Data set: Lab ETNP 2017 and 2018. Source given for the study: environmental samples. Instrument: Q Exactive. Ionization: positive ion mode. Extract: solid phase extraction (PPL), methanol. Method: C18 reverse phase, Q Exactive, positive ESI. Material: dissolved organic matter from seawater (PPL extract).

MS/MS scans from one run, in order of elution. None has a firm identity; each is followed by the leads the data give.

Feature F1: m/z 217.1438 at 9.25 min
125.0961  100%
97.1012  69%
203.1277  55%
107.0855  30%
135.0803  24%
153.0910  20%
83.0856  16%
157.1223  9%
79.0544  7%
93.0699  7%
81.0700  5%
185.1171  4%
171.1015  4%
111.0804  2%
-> Assigned ions: 203.1277 C10H19O4+, 125.0961 C8H13O+, 97.1012 C7H13+. Likely Dimethyl azelate, COC(=O)CCCCCCCC(=O)OC (C11H20O4, [M+H]+). Class: Fatty Acyls. Confidence 0.71.
Possible structures for C11H20O4 [M+H]+ (probability): Dimethyl azelate, COC(=O)CCCCCCCC(=O)OC (0.71); 10-Methoxy-10-oxodecanoic acid, COC(=O)CCCCCCCCC(=O)O (0.04); other (0.25)

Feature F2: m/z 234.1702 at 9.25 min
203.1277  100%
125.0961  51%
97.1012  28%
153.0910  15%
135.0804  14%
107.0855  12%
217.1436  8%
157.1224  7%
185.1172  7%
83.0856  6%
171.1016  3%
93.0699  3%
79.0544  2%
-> Losses from the precursor: CH5N to 203.1277. Main product ions: 203.1277 C10H19O4+, 125.0961 C8H13O+, 97.1012 C7H13+. Tentatively Dimethyl azelate, COC(=O)CCCCCCCC(=O)OC (C11H20O4, [M+NH4]+). Class: Fatty Acyls. Confidence 0.52.
Possible structures for C11H20O4 [M+NH4]+ (probability): Dimethyl azelate, COC(=O)CCCCCCCC(=O)OC (0.52); 10-Methoxy-10-oxodecanoic acid, COC(=O)CCCCCCCCC(=O)O (0.06); other (0.42)

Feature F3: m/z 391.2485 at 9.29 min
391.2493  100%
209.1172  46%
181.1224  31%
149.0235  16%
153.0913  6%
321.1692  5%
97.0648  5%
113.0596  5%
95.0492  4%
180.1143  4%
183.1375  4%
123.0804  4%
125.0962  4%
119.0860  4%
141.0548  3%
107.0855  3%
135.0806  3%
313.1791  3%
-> Peaks explained: 209.1172 C12H17O3+, 181.1224 C11H17O2+, 149.0235 C8H5O3+. C23H35O5+; most likely C23H34O5 as [M+H]+. No structure assigned. Confidence 0.83.

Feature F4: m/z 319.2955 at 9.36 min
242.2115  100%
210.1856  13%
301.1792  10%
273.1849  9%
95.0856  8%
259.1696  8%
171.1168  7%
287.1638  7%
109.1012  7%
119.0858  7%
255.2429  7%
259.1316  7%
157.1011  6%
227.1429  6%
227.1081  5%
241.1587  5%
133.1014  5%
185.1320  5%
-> Low-mass fragments fit 119.0858 C9H11+, 109.1012 C8H13+, 95.0856 C7H11+. No confident formula. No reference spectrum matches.

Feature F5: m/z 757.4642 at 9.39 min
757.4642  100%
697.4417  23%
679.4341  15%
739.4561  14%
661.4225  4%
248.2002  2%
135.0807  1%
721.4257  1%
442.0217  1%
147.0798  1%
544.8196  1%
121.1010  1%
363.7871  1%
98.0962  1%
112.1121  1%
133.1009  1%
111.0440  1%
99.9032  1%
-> Losses from the precursor: C2H4O2 to 697.4417. Main product ions: 739.4561 C42H63N2O9+, 697.4417 C40H61N2O8+, 679.4341 C40H59N2O7+. C42H65N2O10+; most likely C42H64N2O10 as [M+H]+. No structure assigned. Confidence 0.72.
Possible structures for C42H64N2O10 [M+H]+ (probability): CNCCNCC1(O)C2OC(=O)C=C2C2C(CC3(O)C2(C)CCC2C3(O)CC3CC(C(C)C4CCCC4)CCC4C(O)CCC2(C=O)C34OC(C)=O)C1O (in silico) (0.05); CNCCNCC1(O)C2OC(=O)C=C2C2C(CC3(OC(C)=O)C2(C)CCC2C3(O)CC3CC(C(C)C4CCCC4)CCC4C(O)CCC2(C=O)C34O)C1O (in silico) (0.03); CNCCNCC1(O)C2OC(=O)C=C2C2C(CC3(O)C2(C)CCC2C3(O)CC3CC(C(C)C4CCCC4)CCC4C(OC(C)=O)CCC2(C=O)C34O)C1O (in silico) (0.03); other (0.89)

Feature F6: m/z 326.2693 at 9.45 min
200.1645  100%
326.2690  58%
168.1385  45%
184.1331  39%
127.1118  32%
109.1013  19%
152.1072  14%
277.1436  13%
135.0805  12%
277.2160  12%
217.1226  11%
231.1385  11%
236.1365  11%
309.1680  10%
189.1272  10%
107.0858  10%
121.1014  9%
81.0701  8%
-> Peaks explained: 200.1645 C11H22NO2+, 168.1385 C10H18NO+. C19H36NO3+; most likely C19H35NO3 as [M+H]+. No structure assigned. Confidence 0.84.

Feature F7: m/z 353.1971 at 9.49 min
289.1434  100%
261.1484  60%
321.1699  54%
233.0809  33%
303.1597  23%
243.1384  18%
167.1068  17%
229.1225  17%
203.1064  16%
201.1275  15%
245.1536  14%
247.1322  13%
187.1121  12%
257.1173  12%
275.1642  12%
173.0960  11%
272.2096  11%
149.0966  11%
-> Losses from the precursor: CH4O to 321.1699. Low-mass fragments fit 149.0966 C10H13O+. Formula candidates: C19H29O6+ (82% of fragment height). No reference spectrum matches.

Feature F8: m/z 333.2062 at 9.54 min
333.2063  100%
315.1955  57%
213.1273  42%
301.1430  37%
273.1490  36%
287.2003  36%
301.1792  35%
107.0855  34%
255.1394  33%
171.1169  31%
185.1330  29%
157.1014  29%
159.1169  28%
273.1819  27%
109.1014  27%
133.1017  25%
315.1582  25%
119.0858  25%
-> Losses from the precursor: H2O to 315.1955, CH4O to 301.1792, CH2O2 to 287.2003. C20H29O4+; most likely C20H28O4 as [M+H]+. No structure assigned. Confidence 0.71.

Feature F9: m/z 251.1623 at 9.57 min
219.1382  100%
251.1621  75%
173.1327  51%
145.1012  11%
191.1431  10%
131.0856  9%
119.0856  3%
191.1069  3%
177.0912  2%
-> The ion is C13H24NaO3+. This ion alone may not settle the call.

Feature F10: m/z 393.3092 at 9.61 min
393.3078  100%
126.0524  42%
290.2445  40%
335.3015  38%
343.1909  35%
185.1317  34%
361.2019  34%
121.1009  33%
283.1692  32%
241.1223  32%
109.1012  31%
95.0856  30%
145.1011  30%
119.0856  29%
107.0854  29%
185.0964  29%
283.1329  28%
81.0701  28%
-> Tentatively Myristamidopropyl betaine, CCCCCCCCCCCCCC(=O)NCCC[N+](C)(C)CC(=O)[O-] or a related isomer (C21H42N2O3, [M+Na]+). This scan alone may not settle the call. Confidence 0.62.
Possible structures for C21H42N2O3 [M+Na]+ (probability): Myristamidopropyl betaine, CCCCCCCCCCCCCC(=O)NCCC[N+](C)(C)CC(=O)[O-] (0.62); other (0.38)

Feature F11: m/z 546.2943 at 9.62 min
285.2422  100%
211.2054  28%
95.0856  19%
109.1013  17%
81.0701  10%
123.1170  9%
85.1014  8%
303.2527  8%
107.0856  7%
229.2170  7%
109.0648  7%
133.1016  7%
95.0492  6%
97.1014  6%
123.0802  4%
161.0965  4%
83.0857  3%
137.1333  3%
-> Main product ions: 285.2422 C17H33O3+, 211.2054 C14H27O+, 123.1170 C9H15+, 109.1013 C8H13+, 95.0856 C7H11+, 81.0701 C6H9+. A weak lead: SQMG 14:0, C23H44O11S, [M+NH4]+. Confidence 0.52.

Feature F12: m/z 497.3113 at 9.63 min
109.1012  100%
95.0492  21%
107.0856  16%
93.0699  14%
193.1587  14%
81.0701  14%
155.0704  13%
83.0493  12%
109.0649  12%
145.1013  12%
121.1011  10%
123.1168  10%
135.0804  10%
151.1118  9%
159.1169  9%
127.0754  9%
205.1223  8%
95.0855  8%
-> Fragment formulas: 193.1587 C13H21O+, 109.1012 C8H13+, 107.0856 C8H11+, 95.0492 C6H7O+, 93.0699 C7H9+, 81.0701 C6H9+. C27H45O8+; most likely C27H44O8 as [M+H]+. No structure assigned. Confidence 0.85.

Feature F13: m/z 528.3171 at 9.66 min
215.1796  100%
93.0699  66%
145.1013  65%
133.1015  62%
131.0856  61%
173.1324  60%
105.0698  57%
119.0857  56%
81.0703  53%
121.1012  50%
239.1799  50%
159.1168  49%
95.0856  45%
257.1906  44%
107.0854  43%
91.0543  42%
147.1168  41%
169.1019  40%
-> Peaks explained: 215.1796 C16H23+, 145.1013 C11H13+, 93.0699 C7H9+. Ion formula probably C27H46NO9+. Confidence 0.60.

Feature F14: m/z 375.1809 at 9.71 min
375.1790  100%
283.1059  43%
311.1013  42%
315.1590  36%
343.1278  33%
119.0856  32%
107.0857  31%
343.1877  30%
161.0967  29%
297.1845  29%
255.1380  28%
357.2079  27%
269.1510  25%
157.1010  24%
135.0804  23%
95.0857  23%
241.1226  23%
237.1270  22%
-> Losses from the precursor: C2H4O2 to 315.1590. Fragment formulas: 315.1590 C19H23O4+, 297.1845 C20H25O2+, 255.1380 C17H19O2+, 161.0967 C11H13O+, 119.0856 C9H11+, 107.0857 C8H11+. Ion formula probably C21H27O6+. Confidence 0.81.

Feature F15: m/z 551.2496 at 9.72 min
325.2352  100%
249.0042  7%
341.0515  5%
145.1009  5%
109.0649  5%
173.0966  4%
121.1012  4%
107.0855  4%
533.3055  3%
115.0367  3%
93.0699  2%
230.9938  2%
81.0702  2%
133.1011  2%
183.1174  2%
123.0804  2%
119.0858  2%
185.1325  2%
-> Assigned ions: 341.0515 C9H18NaO10S+, 325.2352 C17H34NaO4+, 145.1009 C11H13+, 109.0649 C7H9O+. Probably SQMG 14:0, C23H44O11S, as [M+Na]+. Confidence 0.70.

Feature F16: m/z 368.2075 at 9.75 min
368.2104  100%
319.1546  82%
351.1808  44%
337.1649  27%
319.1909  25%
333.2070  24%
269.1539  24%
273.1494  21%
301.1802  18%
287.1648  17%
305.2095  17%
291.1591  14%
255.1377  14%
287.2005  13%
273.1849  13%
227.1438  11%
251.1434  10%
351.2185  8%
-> Losses from the precursor: NH3 to 351.1808, CH5N to 337.1649. Formula candidates: C19H30NO6+ (86% of fragment height). Top candidate: [M+NH4]+ of C19H26O6. Assuming C19H30NO6+: main product ions: 351.1808 C19H27O6+, 337.1649 C18H25O6+, 319.1546 C18H23O5+, 287.1648 C18H23O3+, 273.1494 C17H21O3+, 269.1539 C18H21O2+. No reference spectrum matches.

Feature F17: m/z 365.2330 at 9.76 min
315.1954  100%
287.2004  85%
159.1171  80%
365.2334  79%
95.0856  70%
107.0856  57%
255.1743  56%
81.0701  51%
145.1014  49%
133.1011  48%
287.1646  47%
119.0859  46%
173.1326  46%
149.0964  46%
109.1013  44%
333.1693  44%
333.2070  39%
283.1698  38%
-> Losses from the precursor: CH4O to 333.2070. Peaks explained: 315.1954 C20H27O3+, 287.2004 C19H27O2+. C21H33O5+; most likely C21H32O5 as [M+H]+. No structure assigned. Confidence 0.78.

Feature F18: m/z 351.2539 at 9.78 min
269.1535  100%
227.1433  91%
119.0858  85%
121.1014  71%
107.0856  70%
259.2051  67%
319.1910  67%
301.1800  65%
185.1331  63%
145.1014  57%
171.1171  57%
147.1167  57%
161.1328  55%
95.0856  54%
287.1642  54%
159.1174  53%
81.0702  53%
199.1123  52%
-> Assigned ions: 121.1014 C9H13+, 119.0858 C9H11+. Ion formula probably C21H35O4+. Confidence 0.85.

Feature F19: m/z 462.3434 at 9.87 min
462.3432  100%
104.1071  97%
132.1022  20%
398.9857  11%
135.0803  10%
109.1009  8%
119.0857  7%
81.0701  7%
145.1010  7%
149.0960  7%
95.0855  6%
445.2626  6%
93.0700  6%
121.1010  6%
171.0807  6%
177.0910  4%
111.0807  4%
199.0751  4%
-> Fragment formulas: 135.0803 C9H11O+, 132.1022 C6H14NO2+, 109.1009 C8H13+, 104.1071 C5H14NO+. Tentatively LDGCC 14:0, CCCCCCCCCCCCCC(=O)OCC(O)COC(OCC[N+](C)(C)C)C(=O)[O-] or a related isomer (C24H47NO7, [M+H]+). Confidence 0.63.
Possible structures for C24H47NO7 [M+H]+ (probability): LDGCC 14:0, CCCCCCCCCCCCCC(=O)OCC(O)COC(OCC[N+](C)(C)C)C(=O)[O-] (0.42); other (0.58)

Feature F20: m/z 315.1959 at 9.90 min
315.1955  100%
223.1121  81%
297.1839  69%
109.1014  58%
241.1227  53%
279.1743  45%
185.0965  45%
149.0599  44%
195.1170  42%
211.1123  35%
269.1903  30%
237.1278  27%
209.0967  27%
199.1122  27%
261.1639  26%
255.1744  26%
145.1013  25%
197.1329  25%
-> Losses from the precursor: 2 H2O to 279.1743, CH2O2 to 269.1903, 3 H2O to 261.1639, C2H4O2 to 255.1744. Fragment formulas: 297.1839 C20H25O2+, 279.1743 C20H23O+, 241.1227 C16H17O2+, 109.1014 C8H13+. The ion is C20H27O3+. Confidence 1.00.

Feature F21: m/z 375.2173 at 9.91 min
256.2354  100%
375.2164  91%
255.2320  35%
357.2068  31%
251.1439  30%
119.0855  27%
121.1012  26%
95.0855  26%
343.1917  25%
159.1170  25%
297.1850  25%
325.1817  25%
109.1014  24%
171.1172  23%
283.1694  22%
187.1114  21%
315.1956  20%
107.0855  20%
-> Losses from the precursor: H2O to 357.2068, CH4O to 343.1917, C2H4O2 to 315.1956. Peaks explained: 357.2068 C22H29O4+, 343.1917 C21H27O4+, 159.1170 C12H15+, 121.1012 C9H13+, 119.0855 C9H11+, 95.0855 C7H11+. The ion is C22H31O5+. Confidence 1.00.
Possible structures (probability): COC1=CC(C)C2CC3OC(=O)CC4C(C)=C(OC)CC(C2(C)C1=O)C34C as [M+H]+ (0.19); Nigakilactone B, COC1=CC(C)C2CC3OC(=O)CC4C(C)C(OC)C(O)C(C2(C)C1=O)C34C as [M+H-H2O]+ (0.03); other (0.78)

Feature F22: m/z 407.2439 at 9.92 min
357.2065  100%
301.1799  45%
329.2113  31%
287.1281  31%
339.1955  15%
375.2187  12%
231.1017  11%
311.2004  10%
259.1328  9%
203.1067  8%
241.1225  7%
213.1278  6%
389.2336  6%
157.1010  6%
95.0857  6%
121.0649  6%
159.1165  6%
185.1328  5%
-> Losses from the precursor: CH4O to 375.2187. Main product ions: 357.2065 C22H29O4+, 301.1799 C19H25O3+. C23H35O6+; most likely C23H34O6 as [M+H]+. No structure assigned. Confidence 0.90.

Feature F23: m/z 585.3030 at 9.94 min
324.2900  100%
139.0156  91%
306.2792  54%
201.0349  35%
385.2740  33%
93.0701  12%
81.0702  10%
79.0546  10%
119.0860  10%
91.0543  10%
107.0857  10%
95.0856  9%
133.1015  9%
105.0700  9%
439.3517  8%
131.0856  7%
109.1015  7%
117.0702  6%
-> Low-mass fragments fit 93.0701 C7H9+, 81.0702 C6H9+, 79.0546 C6H7+. No confident formula. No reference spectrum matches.

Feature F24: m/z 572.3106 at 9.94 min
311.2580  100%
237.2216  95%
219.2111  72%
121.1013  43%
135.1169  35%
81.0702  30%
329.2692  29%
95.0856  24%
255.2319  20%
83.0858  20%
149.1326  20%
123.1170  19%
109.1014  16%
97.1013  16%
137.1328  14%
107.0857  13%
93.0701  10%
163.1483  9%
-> Assigned ions: 311.2580 C19H35O3+, 237.2216 C16H29O+, 219.2111 C16H27+, 121.1013 C9H13+. Probably SQMG 16:1, C25H46O11S, as [M+NH4]+. Confidence 0.79.

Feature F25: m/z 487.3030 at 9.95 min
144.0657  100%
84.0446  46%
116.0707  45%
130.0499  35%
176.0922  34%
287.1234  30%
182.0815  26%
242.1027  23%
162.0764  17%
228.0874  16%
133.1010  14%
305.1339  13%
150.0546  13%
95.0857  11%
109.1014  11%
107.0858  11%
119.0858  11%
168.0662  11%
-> Main product ions: 144.0657 C6H10NO3+, 84.0446 C4H6NO+. Ion formula probably C24H43N2O8+. Confidence 0.56.
